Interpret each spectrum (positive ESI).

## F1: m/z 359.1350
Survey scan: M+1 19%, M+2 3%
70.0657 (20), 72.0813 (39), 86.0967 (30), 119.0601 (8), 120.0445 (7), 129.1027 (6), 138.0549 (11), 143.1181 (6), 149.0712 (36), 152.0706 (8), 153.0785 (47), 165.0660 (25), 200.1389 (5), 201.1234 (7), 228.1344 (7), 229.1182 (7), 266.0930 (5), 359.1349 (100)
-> [M+H-H2O]+ of C17H20N4O6; a weak lead is Riboflavin, Cc1cc2nc3c(=O)[nH]c(=O)nc-3n(CC(O)C(O)C(O)CO)c2cc1C or something close to it. This ion alone may not settle the call. Retention time: 346 s. CE 30.
Peak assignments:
  359.1349 precursor
  266.0930 C15H12N3O2+ (loss of C2H7NO3)
  165.0660 C8H9N2O2+
  153.0785 C8H11NO2+•
  152.0706 C8H10NO2+
  149.0712 C8H9N2O+
  138.0549 C7H8NO2+
  129.1027 C6H13N2O+
  120.0445 C7H6NO+
  119.0601 C7H7N2+
  86.0967 C5H12N+
  72.0813 C4H10N+
  70.0657 C4H8N+

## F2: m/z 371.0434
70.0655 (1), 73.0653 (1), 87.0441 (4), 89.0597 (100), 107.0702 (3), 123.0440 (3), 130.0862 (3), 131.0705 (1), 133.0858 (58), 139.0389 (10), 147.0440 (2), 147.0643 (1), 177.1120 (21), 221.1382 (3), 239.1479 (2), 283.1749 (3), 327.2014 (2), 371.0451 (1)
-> Ion C15H15O9S+, likely [M+H]+ of C15H14O9S; structure open. A better scan would help confirm this. The spectrum may be mixed. Retention time: 348 s. CE 30.
Peak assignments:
  371.0451 precursor
  139.0389 C7H7O3+
  89.0597 C4H9O2+

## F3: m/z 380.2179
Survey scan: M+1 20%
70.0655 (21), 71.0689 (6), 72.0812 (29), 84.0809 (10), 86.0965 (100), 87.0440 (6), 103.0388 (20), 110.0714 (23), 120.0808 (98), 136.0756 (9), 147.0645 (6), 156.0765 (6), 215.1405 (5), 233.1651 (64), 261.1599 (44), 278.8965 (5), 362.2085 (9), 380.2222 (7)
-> [M+H]+ of C19H29N3O5; a weak lead is Leu-Phe-Thr, CC(C)CC(N)C(=O)NC(Cc1ccccc1)C(=O)NC(C(=O)O)C(C)O or something close to it. Class: Polypeptides. Retention time: 349 s. CE 30.
Peak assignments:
  380.2222 precursor
  362.2085 C19H28N3O4+ (loss of H2O)
  261.1599 C15H21N2O2+
  233.1651 C14H21N2O+
  156.0765 C6H10N3O2+
  147.0645 C6H11O4+
  136.0756 C8H10NO+
  120.0808 C8H10N+
  110.0714 C5H8N3+
  103.0388 C4H7O3+
  87.0440 C4H7O2+
  86.0965 C5H12N+
  84.0809 C5H10N+
  72.0812 C4H10N+
  70.0655 C4H8N+
Chance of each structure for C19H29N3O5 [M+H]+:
  Ile-Phe-Thr, CCC(C)C(N)C(=O)NC(Cc1ccccc1)C(=O)NC(C(=O)O)C(C)O 0.22
  Leu-Phe-Thr, CC(C)CC(N)C(=O)NC(Cc1ccccc1)C(=O)NC(C(=O)O)C(C)O 0.19
  other 0.59

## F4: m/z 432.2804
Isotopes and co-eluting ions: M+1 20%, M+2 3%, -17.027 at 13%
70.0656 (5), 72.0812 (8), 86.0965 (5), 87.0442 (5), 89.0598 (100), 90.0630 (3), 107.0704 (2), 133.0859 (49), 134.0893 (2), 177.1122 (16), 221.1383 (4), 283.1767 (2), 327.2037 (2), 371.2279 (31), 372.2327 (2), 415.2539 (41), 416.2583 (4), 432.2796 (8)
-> Likely Nonaethylene glycol, OCCOCCOCCOCCOCCOCCOCCOCCOCCO (C18H38O10, [M+NH4]+). Class: Organooxygen compounds. Retention time: 350 s. CE 30.
Peak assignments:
  432.2796 precursor
  415.2539 C18H39O10+ (loss of NH3)
  371.2279 C16H35O9+ (*OCCOCCOCCOCCOCCOCCOCCOCCO)
  221.1383 C10H21O5+ (*CCOCCOCCOCCOCCO)
  177.1122 C8H17O4+ (*CCOCCOCCOCCO)
  89.0598 C4H9O2+ (*CCOCCO)
  87.0442 C4H7O2+
Chance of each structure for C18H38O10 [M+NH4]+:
  Nonaethylene glycol, OCCOCCOCCOCCOCCOCCOCCOCCOCCO 0.86
  other 0.14

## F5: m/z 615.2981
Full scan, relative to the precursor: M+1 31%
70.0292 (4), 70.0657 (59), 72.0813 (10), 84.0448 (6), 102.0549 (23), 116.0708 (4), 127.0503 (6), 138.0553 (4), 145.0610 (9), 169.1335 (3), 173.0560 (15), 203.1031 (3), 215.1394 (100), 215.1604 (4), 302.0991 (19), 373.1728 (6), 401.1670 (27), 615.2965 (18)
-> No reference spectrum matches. Formula candidates: C25H47N2O15+ (score 0.21, explains 95%). By mass alone: 173.0560 C6H9N2O4+, 145.0610 C5H9N2O3+, 127.0503 C5H7N2O2+, 102.0549 C4H8NO2+, 84.0448 C4H6NO+, 72.0813 C4H10N+, 70.0657 C4H8N+. Retention time: 350 s. CE 30.

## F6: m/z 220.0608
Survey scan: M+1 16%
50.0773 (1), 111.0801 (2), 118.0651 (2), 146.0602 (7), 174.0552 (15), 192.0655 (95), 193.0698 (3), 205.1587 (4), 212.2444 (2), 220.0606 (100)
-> [M+H]+ of C11H9NO4; best candidate, uncertain: 4-hydroxy-8-methoxyquinoline-2-carboxylic acid, COc1cccc2c(O)cc(C(=O)O)nc12. Class: Quinolines and derivatives. Retention time: 351 s. CE 30.
Peak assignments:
  220.0606 precursor
  192.0655 C10H10NO3+ (loss of CO)
  174.0552 C10H8NO2+ (loss of CH2O2)
  146.0602 C9H8NO+ (loss of C2H2O3)
Chance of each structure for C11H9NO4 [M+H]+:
  4-hydroxy-8-methoxyquinoline-2-carboxylic acid, COc1cccc2c(O)cc(C(=O)O)nc12 0.56
  other 0.44

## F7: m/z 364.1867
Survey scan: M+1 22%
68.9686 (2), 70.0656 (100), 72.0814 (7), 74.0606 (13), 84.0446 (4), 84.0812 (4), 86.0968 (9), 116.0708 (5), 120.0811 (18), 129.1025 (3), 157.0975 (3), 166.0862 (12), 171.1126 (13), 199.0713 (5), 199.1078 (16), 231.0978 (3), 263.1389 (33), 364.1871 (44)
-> Likely Thr-Pro-Phe, CC(O)C(N)C(=O)N1CCCC1C(=O)NC(Cc1ccccc1)C(=O)O or a close isomer (C18H25N3O5, [M+H]+). Class: Polypeptides. Retention time: 352 s. CE 30.
Peak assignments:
  364.1871 precursor
  263.1389 C14H19N2O3+
  199.1078 C9H15N2O3+
  199.0713 C8H11N2O4+
  171.1126 C8H15N2O2+
  166.0862 C9H12NO2+
  120.0811 C8H10N+
  116.0708 C5H10NO2+
  86.0968 C5H12N+
  84.0812 C5H10N+
  74.0606 C3H8NO+
  72.0814 C4H10N+
  70.0656 C4H8N+
Chance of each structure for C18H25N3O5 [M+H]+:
  Thr-Pro-Phe, CC(O)C(N)C(=O)N1CCCC1C(=O)NC(Cc1ccccc1)C(=O)O 0.73
  other 0.27

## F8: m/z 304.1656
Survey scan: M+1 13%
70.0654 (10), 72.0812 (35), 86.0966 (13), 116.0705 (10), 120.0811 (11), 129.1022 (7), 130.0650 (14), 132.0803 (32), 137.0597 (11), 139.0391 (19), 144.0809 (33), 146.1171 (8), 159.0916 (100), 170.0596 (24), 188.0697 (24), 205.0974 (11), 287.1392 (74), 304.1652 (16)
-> Likely Val-trp, CC(C)C(N)C(=O)NC(Cc1c[nH]c2ccccc12)C(=O)O or a close isomer (C16H21N3O3, [M+H]+). Class: Carboxylic acids and derivatives. Retention time: 353 s. CE 30.
Peak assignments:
  304.1652 precursor
  287.1392 C16H19N2O3+ (loss of NH3)
  205.0974 C11H13N2O2+ (loss of C5H9NO)
  188.0697 C11H10NO2+
  170.0596 C11H8NO+
  159.0916 C10H11N2+
  146.1171 C7H16NO2+
  144.0809 C10H10N+
  139.0391 C7H7O3+
  137.0597 C8H9O2+
  132.0803 C9H10N+
  130.0650 C9H8N+
  129.1022 C6H13N2O+
  120.0811 C8H10N+
  116.0705 C5H10NO2+
  86.0966 C5H12N+
  72.0812 C4H10N+
  70.0654 C4H8N+
Chance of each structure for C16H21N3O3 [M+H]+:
  Val-trp, CC(C)C(N)C(=O)NC(Cc1c[nH]c2ccccc12)C(=O)O 0.73
  tryptophylvaline, CC(C)C(NC(=O)C(N)Cc1c[nH]c2ccccc12)C(=O)O 0.04
  2-(2-aminopentanoylamino)-3-(1H-indol-3-yl)propanoic acid, CCCC(N)C(=O)NC(Cc1c[nH]c2ccccc12)C(=O)O 0.03
  other 0.20

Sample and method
MS platform: Thermo Scientific Q Exactive Plus
